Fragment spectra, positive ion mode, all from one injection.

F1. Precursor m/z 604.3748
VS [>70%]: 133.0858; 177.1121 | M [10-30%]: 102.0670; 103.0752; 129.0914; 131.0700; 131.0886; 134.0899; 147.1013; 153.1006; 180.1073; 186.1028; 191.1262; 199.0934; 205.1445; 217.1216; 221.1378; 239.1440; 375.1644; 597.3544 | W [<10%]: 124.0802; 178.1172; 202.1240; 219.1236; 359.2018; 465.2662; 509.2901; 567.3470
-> By mass alone: 129.0914 C7H13O2+. No formula scored well. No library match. Retention time: 6.8 min.

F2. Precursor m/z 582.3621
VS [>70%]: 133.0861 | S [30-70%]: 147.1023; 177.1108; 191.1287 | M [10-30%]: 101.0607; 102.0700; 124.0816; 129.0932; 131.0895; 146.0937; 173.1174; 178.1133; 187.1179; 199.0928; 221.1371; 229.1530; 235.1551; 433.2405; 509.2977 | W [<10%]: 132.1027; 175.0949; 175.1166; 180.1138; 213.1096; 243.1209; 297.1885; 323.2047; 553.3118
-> By mass alone: 147.1023 C7H15O3+, 133.0861 C6H13O3+, 132.1027 C6H14NO2+. Possible markers: 133.0861 (polyethylene glycol unit). No formula scored well. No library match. Retention time: 6.8 min.

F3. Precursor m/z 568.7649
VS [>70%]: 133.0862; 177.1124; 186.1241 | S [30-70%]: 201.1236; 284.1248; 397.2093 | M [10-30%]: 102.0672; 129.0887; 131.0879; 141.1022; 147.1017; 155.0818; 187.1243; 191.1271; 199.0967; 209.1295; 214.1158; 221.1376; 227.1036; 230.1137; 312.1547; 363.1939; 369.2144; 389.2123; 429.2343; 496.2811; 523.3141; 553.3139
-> By mass alone: 147.1017 C7H15O3+, 133.0862 C6H13O3+. Possible markers: 133.0862 (polyethylene glycol unit). No formula scored well. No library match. Retention time: 6.8 min.

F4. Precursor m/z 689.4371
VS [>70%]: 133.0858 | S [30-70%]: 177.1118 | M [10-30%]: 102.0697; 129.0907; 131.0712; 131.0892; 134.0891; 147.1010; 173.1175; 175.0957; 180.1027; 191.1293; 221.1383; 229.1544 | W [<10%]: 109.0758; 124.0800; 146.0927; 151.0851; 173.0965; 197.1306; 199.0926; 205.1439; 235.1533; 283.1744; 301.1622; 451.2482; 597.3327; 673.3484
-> By mass alone: 173.1175 C9H17O3+, 131.0712 C6H11O3+, 109.0758 C6H9N2+. No formula scored well. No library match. Retention time: 6.9 min.

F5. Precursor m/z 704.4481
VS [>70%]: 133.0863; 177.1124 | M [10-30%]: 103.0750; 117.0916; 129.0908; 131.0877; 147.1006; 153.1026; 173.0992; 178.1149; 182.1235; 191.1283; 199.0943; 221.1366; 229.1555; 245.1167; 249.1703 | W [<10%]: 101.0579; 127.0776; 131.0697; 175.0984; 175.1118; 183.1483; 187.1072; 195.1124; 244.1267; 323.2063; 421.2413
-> By mass alone: 153.1026 C8H13N2O+, 133.0863 C6H13O3+, 117.0916 C6H13O2+. Possible markers: 133.0863 (polyethylene glycol unit). No formula scored well. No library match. Retention time: 6.9 min.

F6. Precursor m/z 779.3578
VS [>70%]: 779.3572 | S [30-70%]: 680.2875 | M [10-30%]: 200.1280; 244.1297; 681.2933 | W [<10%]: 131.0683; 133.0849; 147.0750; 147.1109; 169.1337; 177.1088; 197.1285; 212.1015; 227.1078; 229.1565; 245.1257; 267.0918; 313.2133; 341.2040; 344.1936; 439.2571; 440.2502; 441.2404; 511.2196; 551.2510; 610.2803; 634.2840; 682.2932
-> Ion formula probably C37H52N6NaO11+. This ion alone may not settle the call. Estimated probability 0.73. Retention time: 6.9 min.

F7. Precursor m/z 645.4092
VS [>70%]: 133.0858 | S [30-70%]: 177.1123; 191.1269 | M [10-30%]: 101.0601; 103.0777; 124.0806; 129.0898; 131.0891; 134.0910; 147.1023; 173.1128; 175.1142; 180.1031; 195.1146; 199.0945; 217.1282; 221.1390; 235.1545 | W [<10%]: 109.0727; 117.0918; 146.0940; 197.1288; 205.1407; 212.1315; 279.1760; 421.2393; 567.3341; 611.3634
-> By mass alone: 147.1023 C7H15O3+, 117.0918 C6H13O2+, 101.0601 C5H9O2+. No formula scored well. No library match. Retention time: 6.9 min.

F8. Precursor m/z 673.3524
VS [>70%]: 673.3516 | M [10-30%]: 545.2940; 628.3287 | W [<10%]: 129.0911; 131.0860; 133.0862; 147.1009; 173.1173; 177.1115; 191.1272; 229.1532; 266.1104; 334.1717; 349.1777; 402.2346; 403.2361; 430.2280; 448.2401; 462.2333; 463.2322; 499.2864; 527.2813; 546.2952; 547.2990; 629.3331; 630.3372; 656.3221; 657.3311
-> Losses from the precursor: CH3NO to 628.3287. Fragment formulas: 628.3287 C30H47N5NaO8+, 147.1009 C7H15O3+. Ion C31H50N6NaO9+, likely [M+Na]+ of C31H50N6O9; structure open. Estimated probability 0.75. Retention time: 6.9 min.

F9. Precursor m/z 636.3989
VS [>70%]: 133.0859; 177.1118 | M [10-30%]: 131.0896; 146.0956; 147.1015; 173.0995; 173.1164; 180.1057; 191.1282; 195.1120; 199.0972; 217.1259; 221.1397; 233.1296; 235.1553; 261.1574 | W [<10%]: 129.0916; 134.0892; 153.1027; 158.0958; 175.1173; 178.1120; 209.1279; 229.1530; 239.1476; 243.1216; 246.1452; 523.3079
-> By mass alone: 153.1027 C8H13N2O+, 146.0956 C10H12N+, 129.0916 C7H13O2+. No formula scored well. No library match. Retention time: 6.9 min.

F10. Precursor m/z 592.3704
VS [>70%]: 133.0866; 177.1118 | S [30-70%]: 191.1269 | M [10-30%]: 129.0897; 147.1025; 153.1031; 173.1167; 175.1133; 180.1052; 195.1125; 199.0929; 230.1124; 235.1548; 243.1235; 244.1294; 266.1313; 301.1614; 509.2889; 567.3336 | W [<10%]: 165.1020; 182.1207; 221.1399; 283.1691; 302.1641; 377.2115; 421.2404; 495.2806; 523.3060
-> By mass alone: 153.1031 C8H13N2O+, 147.1025 C7H15O3+, 133.0866 C6H13O3+. Possible markers: 133.0866 (polyethylene glycol unit). No formula scored well. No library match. Retention time: 6.9 min.

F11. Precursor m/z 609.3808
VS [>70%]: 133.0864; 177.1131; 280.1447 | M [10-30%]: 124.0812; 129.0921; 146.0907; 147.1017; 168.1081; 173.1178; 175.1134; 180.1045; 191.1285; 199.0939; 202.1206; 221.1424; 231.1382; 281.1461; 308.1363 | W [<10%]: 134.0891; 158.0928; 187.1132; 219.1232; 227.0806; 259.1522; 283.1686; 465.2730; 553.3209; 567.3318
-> By mass alone: 173.1178 C9H17O3+, 147.1017 C7H15O3+, 133.0864 C6H13O3+. Possible markers: 133.0864 (polyethylene glycol unit). No formula scored well. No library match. Retention time: 6.9 min.

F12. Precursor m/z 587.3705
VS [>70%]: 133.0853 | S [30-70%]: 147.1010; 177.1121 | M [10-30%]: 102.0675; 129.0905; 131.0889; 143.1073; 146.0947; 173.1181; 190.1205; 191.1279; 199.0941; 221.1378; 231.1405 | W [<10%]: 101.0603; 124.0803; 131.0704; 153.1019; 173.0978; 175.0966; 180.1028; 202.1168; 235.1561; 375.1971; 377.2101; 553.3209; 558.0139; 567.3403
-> By mass alone: 173.1181 C9H17O3+, 143.1073 C8H15O2+, 101.0603 C5H9O2+. No formula scored well. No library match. Retention time: 7.0 min.

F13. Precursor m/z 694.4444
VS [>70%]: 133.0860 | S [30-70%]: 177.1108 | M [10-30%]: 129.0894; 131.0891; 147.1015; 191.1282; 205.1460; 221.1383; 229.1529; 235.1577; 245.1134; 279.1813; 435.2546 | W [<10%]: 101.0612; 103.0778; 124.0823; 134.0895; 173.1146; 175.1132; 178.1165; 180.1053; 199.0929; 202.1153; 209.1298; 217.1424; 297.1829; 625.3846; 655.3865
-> No formula scored well. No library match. Retention time: 7.0 min.

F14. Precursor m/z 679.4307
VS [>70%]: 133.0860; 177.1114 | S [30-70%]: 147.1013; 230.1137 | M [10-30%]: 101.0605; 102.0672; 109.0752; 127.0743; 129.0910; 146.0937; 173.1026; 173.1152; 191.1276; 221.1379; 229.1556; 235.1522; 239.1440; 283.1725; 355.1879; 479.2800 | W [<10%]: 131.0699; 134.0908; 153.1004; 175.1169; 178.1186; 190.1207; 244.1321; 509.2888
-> By mass alone: 173.1026 C6H13N4O2+, 109.0752 C6H9N2+, 101.0605 C5H9O2+. No formula scored well. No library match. Retention time: 7.0 min.

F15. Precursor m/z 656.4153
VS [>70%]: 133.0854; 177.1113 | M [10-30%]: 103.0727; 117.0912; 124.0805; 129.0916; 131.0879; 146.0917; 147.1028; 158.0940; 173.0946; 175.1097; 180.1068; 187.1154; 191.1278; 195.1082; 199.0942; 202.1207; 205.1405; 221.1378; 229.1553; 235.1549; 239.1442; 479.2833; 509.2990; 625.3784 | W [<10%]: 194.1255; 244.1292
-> By mass alone: 146.0917 C5H12N3O2+, 129.0916 C7H13O2+, 117.0912 C6H13O2+. No formula scored well. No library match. Retention time: 7.0 min.

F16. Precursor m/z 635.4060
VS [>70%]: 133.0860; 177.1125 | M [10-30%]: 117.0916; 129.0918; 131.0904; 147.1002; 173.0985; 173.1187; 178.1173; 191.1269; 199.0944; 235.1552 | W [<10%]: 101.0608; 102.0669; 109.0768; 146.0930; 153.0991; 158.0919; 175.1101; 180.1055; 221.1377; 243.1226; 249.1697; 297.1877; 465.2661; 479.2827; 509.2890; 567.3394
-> By mass alone: 129.0918 C7H13O2+, 117.0916 C6H13O2+, 109.0768 C6H9N2+. No formula scored well. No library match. Retention time: 7.1 min.

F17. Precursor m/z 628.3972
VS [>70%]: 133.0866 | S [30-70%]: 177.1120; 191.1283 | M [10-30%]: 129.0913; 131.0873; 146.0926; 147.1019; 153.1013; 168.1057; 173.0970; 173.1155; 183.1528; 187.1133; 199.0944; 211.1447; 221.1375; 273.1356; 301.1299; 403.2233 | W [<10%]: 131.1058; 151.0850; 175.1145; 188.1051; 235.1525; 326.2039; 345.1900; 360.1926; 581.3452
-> By mass alone: 147.1019 C7H15O3+, 133.0866 C6H13O3+, 129.0913 C7H13O2+. Possible markers: 133.0866 (polyethylene glycol unit). No formula scored well. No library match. Retention time: 7.1 min.

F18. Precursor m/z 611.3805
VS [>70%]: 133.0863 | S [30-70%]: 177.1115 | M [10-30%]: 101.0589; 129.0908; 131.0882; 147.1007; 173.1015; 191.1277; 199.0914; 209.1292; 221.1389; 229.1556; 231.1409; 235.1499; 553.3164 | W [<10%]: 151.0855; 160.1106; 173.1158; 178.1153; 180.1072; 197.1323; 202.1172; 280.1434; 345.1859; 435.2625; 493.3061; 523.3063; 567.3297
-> By mass alone: 133.0863 C6H13O3+. Possible markers: 133.0863 (polyethylene glycol unit). No formula scored well. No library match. Retention time: 7.1 min.

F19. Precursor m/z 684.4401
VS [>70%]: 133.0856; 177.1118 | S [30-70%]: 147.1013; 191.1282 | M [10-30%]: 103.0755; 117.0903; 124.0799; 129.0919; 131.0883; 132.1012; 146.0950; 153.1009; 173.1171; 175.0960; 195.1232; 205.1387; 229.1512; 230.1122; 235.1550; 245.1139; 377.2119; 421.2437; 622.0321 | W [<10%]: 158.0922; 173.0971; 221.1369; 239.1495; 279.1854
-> By mass alone: 158.0922 C6H12N3O2+, 129.0919 C7H13O2+. No formula scored well. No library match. Retention time: 7.2 min.

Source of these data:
Mass spectrometer: maXis
Study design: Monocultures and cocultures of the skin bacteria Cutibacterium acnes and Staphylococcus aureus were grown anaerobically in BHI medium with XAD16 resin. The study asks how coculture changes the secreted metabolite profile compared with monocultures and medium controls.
Medium: BHI with XAD16
Run type: medium control
Method: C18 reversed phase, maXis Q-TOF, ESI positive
Extract: methanol-water (4:1)
Data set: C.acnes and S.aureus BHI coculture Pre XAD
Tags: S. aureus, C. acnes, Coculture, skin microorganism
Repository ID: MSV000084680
